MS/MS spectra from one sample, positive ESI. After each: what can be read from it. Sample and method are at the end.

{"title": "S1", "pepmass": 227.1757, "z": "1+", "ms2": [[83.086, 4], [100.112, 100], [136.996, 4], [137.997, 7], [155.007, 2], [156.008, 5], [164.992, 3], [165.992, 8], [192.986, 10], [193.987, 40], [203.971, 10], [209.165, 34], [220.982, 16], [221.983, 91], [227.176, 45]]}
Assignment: By mass alone: 100.112 C6H14N+. Retention 32 s.

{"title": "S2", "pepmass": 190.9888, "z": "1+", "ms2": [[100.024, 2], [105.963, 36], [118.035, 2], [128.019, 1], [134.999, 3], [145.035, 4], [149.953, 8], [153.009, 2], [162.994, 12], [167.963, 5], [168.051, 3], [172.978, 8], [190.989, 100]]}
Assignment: Likely inorganic or metal-containing ion. This scan alone may not settle the call. Retention 33 s.

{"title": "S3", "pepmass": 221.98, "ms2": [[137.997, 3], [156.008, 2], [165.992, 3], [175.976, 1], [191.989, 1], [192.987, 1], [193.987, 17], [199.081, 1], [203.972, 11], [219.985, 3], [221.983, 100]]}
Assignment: Likely inorganic or metal-containing ion. Retention 33 s.

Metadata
Source given for the study: environmental samples
Acquired on: Q Exactive
Run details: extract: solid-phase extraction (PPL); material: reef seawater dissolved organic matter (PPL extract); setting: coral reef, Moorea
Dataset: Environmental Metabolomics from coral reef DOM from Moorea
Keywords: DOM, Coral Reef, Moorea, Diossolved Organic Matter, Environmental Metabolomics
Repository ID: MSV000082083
